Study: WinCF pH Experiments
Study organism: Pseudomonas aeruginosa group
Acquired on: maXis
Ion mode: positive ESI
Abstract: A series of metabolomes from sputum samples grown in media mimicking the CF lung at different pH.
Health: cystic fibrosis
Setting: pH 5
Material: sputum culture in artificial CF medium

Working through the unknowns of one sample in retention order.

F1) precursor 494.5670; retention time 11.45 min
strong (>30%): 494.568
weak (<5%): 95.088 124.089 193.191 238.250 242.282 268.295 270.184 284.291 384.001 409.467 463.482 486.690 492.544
Tentative composition C34H72N+.

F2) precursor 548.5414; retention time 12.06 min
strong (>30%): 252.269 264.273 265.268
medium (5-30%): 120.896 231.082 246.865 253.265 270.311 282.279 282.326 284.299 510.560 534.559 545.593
Composition C36H70NO2+; not identified further. Much of the strong signal is not assigned to this ion.

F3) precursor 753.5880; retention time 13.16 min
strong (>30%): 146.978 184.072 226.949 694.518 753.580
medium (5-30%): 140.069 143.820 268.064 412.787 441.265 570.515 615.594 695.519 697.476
Tentative composition C41H83N2NaO6P+.
